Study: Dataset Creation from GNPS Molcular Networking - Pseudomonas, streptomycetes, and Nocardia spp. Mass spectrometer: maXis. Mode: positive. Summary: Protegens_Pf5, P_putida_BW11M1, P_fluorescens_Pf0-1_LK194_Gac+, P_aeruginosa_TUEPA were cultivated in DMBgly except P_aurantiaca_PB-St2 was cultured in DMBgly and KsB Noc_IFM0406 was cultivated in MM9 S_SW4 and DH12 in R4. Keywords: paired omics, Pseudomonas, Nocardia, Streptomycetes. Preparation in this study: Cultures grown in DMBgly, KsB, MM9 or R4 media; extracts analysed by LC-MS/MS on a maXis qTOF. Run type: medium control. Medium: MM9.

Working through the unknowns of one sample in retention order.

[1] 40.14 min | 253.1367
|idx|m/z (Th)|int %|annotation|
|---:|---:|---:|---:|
|1|67.054|1|C5H7+|
|2|69.070|2|C5H9+|
|3|71.086|2|C5H11+|
|4|81.069|2|C6H9+|
|5|83.049|1|C5H7O+|
|6|83.086|3|C6H11+|
|7|85.065|1|C5H9O+|
|8|95.086|4|C7H11+|
|9|109.102|3|C8H13+|
|10|168.067|2||
|11|185.071|2|C11H9N2O+ (C5H8 lost)|
|12|193.077|2|C13H9N2+ (C3H8O lost)|
|13|196.099|6|C13H12N2+•|
|14|206.084|32|C14H10N2+•|
|15|207.091|5||
|16|211.087|19|C13H11N2O+ (C3H6 lost)|
|17|212.090|3||
|18|220.098|3||
|19|224.095|3|C14H12N2O+•|
|20|235.123|12|C16H15N2+ (H2O lost)|
|21|236.128|2||
|22|253.134|100|precursor|
Interpretation: Ion formula probably C16H17N2O+.

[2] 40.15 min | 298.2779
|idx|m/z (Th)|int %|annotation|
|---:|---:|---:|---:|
|1|67.054|33|C5H7+|
|2|69.070|78|C5H9+|
|3|71.085|31|C5H11+|
|4|74.096|33|C4H12N+|
|5|81.071|75|C6H9+|
|6|82.073|16||
|7|83.085|69|C6H11+|
|8|85.101|48|C6H13+|
|9|93.070|26|C7H9+|
|10|95.085|100|C7H11+|
|11|97.102|35|C7H13+|
|12|100.077|25||
|13|101.060|16|C5H9O2+|
|14|107.086|19|C8H11+|
|15|109.102|30|C8H13+|
|16|111.117|21|C8H15+|
|17|114.091|16|C6H12NO+|
|18|121.102|41|C9H13+|
|19|125.095|28|C8H13O+|
|20|137.134|21||
|21|197.108|18||
|22|256.265|17|C16H34NO+ (C2H2O lost)|
Interpretation: Ion formula probably C18H36NO2+.

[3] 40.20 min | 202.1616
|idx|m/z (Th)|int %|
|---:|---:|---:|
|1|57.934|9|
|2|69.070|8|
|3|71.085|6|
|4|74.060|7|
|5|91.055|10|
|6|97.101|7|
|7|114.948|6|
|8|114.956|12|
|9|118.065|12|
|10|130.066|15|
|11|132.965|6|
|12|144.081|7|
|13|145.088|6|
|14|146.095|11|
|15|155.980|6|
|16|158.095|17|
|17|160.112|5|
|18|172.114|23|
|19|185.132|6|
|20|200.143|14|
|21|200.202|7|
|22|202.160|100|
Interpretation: Ion formula probably C14H20N+. A better scan would help confirm this.

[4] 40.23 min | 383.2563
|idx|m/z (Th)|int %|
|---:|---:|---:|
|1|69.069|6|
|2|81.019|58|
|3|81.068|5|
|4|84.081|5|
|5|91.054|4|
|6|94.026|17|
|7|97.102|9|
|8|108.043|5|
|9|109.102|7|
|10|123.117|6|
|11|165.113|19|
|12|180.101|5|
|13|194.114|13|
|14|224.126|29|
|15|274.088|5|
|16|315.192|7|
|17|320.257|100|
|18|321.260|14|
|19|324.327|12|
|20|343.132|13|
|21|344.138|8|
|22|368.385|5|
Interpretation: Low-mass fragments fit 123.117 C9H15+, 109.102 C8H13+, 69.069 C5H9+.

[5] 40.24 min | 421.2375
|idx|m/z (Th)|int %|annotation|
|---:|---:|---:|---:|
|1|69.070|7|C5H9+|
|2|71.086|5|C5H11+|
|3|84.081|4||
|4|146.983|31|C2H5NaO4P+|
|5|149.026|5||
|6|192.174|3||
|7|203.045|21|C6H13NaO4P+|
|8|221.056|55|C6H15NaO5P+|
|9|222.059|5||
|10|234.222|4||
|11|255.086|4||
|12|283.264|38||
|13|285.111|13|C10H22O7P+|
|14|300.291|7||
|15|321.145|100|C12H27NaO6P+|
|16|322.148|12||
|17|322.312|9||
|18|340.323|34||
|19|343.133|4||
|20|419.184|79||
|21|419.281|4||
|22|421.235|51|precursor|
Interpretation: [M+Na]+ of C18H39O7P, probably Tri(butoxyethyl)phosphate, CCCCOCCOP(=O)(OCCOCCCC)OCCOCCCC. Class: Organic phosphoric acids and derivatives.
Candidates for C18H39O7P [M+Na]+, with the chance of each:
- Tri(butoxyethyl)phosphate, CCCCOCCOP(=O)(OCCOCCCC)OCCOCCCC: 0.84
- something else: 0.16

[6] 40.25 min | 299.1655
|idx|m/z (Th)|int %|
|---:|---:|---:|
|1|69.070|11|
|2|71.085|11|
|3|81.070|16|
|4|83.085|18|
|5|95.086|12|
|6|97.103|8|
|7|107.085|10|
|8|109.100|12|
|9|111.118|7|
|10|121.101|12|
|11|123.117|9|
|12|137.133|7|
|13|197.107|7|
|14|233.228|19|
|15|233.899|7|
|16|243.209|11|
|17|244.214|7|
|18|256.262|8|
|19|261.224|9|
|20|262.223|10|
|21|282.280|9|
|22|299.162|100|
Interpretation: Low-mass fragments fit 137.133 C10H17+, 123.117 C9H15+, 107.085 C8H11+, 95.086 C7H11+, 83.085 C6H11+, 81.070 C6H9+, 71.085 C5H11+, 69.070 C5H9+.

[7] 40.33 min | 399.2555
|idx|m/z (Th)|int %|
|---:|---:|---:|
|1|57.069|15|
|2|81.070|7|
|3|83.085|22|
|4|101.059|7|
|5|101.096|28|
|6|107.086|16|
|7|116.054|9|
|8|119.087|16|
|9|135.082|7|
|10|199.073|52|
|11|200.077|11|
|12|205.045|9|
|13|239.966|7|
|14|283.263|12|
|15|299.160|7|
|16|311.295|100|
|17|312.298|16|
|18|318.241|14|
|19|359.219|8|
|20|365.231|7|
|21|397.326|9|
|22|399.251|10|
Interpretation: Ion formula probably C18H40O7P+.

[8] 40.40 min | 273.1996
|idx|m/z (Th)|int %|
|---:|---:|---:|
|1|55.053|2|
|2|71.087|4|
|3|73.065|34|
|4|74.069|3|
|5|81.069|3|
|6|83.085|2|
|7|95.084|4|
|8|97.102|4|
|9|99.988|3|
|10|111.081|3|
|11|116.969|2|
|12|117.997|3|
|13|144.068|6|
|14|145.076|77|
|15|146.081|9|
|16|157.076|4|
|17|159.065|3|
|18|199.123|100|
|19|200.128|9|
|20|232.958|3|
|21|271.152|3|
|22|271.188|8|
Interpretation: Low-mass fragments fit 73.065 C4H9O+. Tentative formulas, best first: C17H25N2O+, score 0.21.

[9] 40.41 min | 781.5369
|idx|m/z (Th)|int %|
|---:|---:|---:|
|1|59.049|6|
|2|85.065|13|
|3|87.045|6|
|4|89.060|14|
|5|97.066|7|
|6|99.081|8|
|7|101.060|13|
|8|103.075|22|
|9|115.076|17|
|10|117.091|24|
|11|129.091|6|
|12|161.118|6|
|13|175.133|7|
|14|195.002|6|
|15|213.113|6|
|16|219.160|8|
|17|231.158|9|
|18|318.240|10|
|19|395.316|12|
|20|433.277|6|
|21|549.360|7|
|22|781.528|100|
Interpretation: Low-mass fragments fit 161.118 C8H17O3+, 129.091 C7H13O2+, 117.091 C6H13O2+, 115.076 C6H11O2+, 103.075 C5H11O2+, 101.060 C5H9O2+, 99.081 C6H11O+, 89.060 C4H9O2+, 85.065 C5H9O+, 59.049 C3H7O+. Often a marker: 89.060 (polyethylene glycol unit); isomers are possible.

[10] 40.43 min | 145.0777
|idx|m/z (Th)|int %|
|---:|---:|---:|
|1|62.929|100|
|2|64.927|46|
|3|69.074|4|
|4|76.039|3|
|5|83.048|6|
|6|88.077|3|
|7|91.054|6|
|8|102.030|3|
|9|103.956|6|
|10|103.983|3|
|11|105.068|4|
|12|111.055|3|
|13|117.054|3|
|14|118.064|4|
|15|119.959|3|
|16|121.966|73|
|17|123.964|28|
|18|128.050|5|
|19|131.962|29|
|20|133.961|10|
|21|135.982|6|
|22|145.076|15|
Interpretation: Ion formula probably C9H9N2+. The call may need more than this one scan. Much of the strong signal is not assigned to this ion.

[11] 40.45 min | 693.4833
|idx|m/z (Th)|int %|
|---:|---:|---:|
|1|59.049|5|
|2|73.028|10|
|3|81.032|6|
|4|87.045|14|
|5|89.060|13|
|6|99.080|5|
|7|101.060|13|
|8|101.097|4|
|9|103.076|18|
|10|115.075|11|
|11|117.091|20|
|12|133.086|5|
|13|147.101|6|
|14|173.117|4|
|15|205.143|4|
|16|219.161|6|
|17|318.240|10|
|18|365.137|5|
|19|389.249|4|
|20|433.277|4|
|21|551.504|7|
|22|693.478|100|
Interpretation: Low-mass fragments fit 133.086 C6H13O3+, 117.091 C6H13O2+, 115.075 C6H11O2+, 103.076 C5H11O2+, 101.097 C6H13O+, 101.060 C5H9O2+, 89.060 C4H9O2+, 87.045 C4H7O2+, 73.028 C3H5O2+, 59.049 C3H7O+. Often a marker: 133.086 (polyethylene glycol unit), 89.060 (polyethylene glycol unit); isomers are possible.

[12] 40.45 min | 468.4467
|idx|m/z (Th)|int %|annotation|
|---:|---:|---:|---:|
|1|62.060|4|C2H8NO+|
|2|84.080|3||
|3|85.065|7|C5H9O+|
|4|89.060|6||
|5|102.091|7|C5H12NO+|
|6|122.106|4||
|7|123.118|7||
|8|203.139|3||
|9|227.143|4||
|10|311.295|43|C20H39O2+|
|11|312.298|9||
|12|328.323|9||
|13|329.325|9||
|14|340.323|7||
|15|343.134|8||
|16|368.353|100|C23H46NO2+|
|17|369.356|34||
|18|370.357|4||
|19|381.196|6||
|20|394.372|4||
|21|412.379|5|C25H50NO3+ (C4H8 lost)|
|22|468.441|15|precursor|
Interpretation: Tentatively CCCCCCCCCCCCCCCCCC(=O)OCCN1C(C)(C)CC(O)CC1(C)C or a related isomer (C29H57NO3, [M+H]+). Class: Fatty Acyls.
Candidates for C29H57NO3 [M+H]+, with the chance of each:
- CCCCCCCCCCCCCCCCCC(=O)OCCN1C(C)(C)CC(O)CC1(C)C: 0.59
- something else: 0.41

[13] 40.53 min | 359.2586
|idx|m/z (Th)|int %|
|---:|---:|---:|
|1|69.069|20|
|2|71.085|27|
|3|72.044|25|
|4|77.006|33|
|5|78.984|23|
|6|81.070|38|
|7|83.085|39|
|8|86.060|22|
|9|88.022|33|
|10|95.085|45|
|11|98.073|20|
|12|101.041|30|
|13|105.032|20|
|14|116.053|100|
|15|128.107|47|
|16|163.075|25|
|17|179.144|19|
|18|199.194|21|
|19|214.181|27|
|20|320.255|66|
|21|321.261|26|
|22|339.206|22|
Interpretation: Low-mass fragments fit 128.107 C7H14NO+, 95.085 C7H11+, 86.060 C4H8NO+, 83.085 C6H11+, 81.070 C6H9+, 71.085 C5H11+, 69.069 C5H9+.

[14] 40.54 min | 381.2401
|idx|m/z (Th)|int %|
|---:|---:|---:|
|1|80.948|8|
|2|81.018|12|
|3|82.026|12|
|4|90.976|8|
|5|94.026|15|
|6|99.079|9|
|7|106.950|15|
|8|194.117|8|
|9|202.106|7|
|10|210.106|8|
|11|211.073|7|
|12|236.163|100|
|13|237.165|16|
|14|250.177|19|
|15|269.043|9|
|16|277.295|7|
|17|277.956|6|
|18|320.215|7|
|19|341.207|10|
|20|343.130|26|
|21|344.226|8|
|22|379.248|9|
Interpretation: Unassigned.

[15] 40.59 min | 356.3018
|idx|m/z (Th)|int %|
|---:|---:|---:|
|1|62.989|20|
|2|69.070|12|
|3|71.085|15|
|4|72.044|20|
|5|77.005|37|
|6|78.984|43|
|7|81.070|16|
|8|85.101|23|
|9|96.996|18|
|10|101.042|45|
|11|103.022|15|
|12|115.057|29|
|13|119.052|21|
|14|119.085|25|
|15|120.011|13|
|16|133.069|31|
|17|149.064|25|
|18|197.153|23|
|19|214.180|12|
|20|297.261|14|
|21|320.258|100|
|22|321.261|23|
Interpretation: Low-mass fragments fit 85.101 C6H13+, 81.070 C6H9+, 72.044 C3H6NO+, 71.085 C5H11+, 69.070 C5H9+.

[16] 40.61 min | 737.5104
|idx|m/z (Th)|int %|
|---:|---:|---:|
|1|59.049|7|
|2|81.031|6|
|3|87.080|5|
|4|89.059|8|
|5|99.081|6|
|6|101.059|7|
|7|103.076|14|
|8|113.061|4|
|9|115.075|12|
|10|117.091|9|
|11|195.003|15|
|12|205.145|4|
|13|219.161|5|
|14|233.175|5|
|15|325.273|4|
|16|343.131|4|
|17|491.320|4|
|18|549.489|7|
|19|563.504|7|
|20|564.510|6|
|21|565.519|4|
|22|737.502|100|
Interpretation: Low-mass fragments fit 117.091 C6H13O2+, 115.075 C6H11O2+, 103.076 C5H11O2+, 99.081 C6H11O+, 89.059 C4H9O2+, 59.049 C3H7O+. Often a marker: 89.059 (polyethylene glycol unit); isomers are possible.

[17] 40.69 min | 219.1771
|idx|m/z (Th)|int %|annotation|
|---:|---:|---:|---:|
|1|69.070|4|C5H9+|
|2|74.059|6||
|3|80.948|14||
|4|81.070|4|C6H9+|
|5|87.044|4||
|6|96.088|5||
|7|105.069|4||
|8|117.060|3||
|9|119.085|8|C9H11+|
|10|133.101|6|C10H13+ (C5H10O lost)|
|11|135.079|5||
|12|135.117|9|C10H15+ (C5H8O lost)|
|13|149.095|6|C10H13O+ (C5H10 lost)|
|14|161.096|20|C11H13O+ (C4H10 lost)|
|15|163.111|15|C11H15O+ (C4H8 lost)|
|16|177.111|3||
|17|177.129|6||
|18|189.128|4|C13H17O+ (C2H6 lost)|
|19|203.143|31|C14H19O+ (CH4 lost)|
|20|204.148|7||
|21|217.105|13||
|22|219.175|100|precursor|
Interpretation: Ion formula probably C15H23O+.

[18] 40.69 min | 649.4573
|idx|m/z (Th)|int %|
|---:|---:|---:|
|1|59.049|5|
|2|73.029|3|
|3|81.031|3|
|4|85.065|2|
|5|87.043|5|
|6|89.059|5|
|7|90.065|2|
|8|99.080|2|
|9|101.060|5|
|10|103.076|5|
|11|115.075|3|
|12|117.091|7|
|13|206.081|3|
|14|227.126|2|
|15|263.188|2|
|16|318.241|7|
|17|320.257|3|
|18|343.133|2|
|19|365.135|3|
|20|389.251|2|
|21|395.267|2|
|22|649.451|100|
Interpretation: Low-mass fragments fit 117.091 C6H13O2+, 103.076 C5H11O2+, 101.060 C5H9O2+, 99.080 C6H11O+, 89.059 C4H9O2+, 85.065 C5H9O+, 73.029 C3H5O2+, 59.049 C3H7O+. Often a marker: 89.059 (polyethylene glycol unit); isomers are possible.

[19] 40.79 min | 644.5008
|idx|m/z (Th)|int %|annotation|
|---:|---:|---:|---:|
|1|59.048|16|C3H7O+|
|2|73.028|9|C3H5O2+|
|3|85.065|5|C5H9O+|
|4|87.044|7|C4H7O2+|
|5|89.060|100|C4H9O2+|
|6|99.081|8|C6H11O+|
|7|101.060|10|C5H9O2+|
|8|103.077|18||
|9|115.075|6|C6H11O2+|
|10|117.092|14|C6H13O2+|
|11|133.086|49|C6H13O3+|
|12|134.090|7||
|13|177.113|13|C8H17O4+|
|14|203.128|5|C10H19O4+|
|15|219.158|5||
|16|221.139|7|C10H21O5+|
|17|227.200|9||
|18|239.149|5|C10H23O6+|
|19|318.240|13||
|20|343.132|5||
|21|365.135|7||
|22|459.283|9||
Interpretation: Ion C32H70NO11+, likely [M+NH4]+ of C32H66O11; structure open. Class: Organooxygen compounds.
Candidates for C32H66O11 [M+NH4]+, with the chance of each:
- CCCCCCCCCCCCOCCOCCOCCOCCOCCOCCOCCOCCOCCOCCO: 0.43
- something else: 0.57

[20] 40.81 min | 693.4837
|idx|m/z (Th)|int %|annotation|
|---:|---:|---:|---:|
|1|59.049|9|C3H7O+|
|2|73.028|4|C3H5O2+|
|3|81.031|5|C3H6NaO+|
|4|89.060|12|C4H9O2+|
|5|99.080|5|C6H11O+|
|6|101.059|3|C5H9O2+|
|7|103.076|17|C5H11O2+|
|8|115.076|5|C6H11O2+|
|9|117.091|9|C6H13O2+|
|10|147.102|3|C7H15O3+|
|11|161.117|4|C8H17O3+|
|12|219.160|3|C11H23O4+|
|13|239.238|4||
|14|282.282|3||
|15|365.134|5||
|16|366.138|3||
|17|375.237|3||
|18|549.362|3|C26H54NaO10+|
|19|551.504|6||
|20|552.510|3||
|21|593.550|3||
|22|693.476|100|precursor|
Interpretation: Ion formula probably C34H70NaO12+. Another ion of the same compound would help confirm this.

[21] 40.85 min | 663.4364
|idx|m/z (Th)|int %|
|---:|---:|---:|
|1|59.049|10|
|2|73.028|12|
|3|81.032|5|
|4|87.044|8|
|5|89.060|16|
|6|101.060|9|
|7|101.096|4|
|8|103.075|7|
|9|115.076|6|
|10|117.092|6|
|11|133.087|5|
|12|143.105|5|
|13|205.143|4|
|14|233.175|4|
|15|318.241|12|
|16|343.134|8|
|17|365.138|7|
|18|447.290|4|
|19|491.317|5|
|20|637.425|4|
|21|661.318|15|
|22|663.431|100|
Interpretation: Low-mass fragments fit 115.076 C6H11O2+, 103.075 C5H11O2+, 101.060 C5H9O2+, 89.060 C4H9O2+, 87.044 C4H7O2+, 73.028 C3H5O2+, 59.049 C3H7O+. Often a marker: 89.060 (polyethylene glycol unit); isomers are possible.

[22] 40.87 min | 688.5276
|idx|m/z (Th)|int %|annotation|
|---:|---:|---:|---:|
|1|59.049|33|C3H7O+|
|2|73.028|21|C3H5O2+|
|3|87.044|30|C4H7O2+|
|4|87.080|11|C5H11O+|
|5|89.060|98|C4H9O2+|
|6|99.081|10|C6H11O+|
|7|101.061|13||
|8|103.076|32|C5H11O2+|
|9|113.059|11|C6H9O2+|
|10|115.076|12|C6H11O2+|
|11|117.091|24|C6H13O2+|
|12|133.086|100|C6H13O3+|
|13|147.102|11|C7H15O3+|
|14|157.123|12|C9H17O2+|
|15|175.133|10|C9H19O3+|
|16|177.113|24|C8H17O4+|
|17|221.139|28|C10H21O5+|
|18|309.192|12|C14H29O7+|
|19|389.251|10||
|20|503.311|14||
|21|504.311|10||
|22|551.501|12||
Interpretation: Ion C34H74NO12+, likely [M+NH4]+ of C34H70O12; structure open.
Candidates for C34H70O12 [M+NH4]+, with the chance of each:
- CCCCCCCCCCCCOCCOCCOCCOCCOCCOCCOCCOCCOCCOCCOCCO: 0.20
- CCCCCCCOCCOCCOCCOCCOCCOCCOCCOCCOCCOCCOCCOCCCCC: 0.03
- something else: 0.77
